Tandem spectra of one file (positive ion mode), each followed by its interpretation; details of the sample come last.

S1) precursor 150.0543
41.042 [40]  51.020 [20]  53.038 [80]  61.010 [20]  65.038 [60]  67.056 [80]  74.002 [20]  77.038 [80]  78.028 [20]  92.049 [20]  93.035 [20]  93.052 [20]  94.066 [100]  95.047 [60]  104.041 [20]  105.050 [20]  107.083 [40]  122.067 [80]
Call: Composition C8H8NO2+; not identified further. A better scan would help confirm this. Some main peaks are unassigned, so the spectrum may be mixed. tR 1.3 min.

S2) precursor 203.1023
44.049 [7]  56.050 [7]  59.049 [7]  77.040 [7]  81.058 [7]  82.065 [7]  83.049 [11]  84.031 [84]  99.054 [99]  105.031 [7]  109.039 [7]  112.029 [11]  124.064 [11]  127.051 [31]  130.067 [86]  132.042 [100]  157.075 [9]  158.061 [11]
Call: Small ions: 59.049 C3H7O+, 56.050 C3H6N+, 44.049 C2H6N+. Formula: undetermined. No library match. tR 1.3 min.

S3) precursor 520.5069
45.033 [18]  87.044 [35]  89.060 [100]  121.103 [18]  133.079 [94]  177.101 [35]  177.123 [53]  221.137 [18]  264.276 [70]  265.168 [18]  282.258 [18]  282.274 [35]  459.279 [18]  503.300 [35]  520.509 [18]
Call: Small ions: 89.060 C4H9O2+, 87.044 C4H7O2+, 45.033 C2H5O+. Commonly read as 89.060 (polyethylene glycol unit), though other structures fit. Formula: undetermined. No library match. The spectrum may be mixed. tR 1.4 min.

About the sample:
Source: Homo sapiens
MS platform: ABI Sciex 6600 TripleTOF
Strain: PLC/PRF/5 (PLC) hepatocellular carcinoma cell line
Genotype: circLARP2 knockout
Material: Cultured cells
This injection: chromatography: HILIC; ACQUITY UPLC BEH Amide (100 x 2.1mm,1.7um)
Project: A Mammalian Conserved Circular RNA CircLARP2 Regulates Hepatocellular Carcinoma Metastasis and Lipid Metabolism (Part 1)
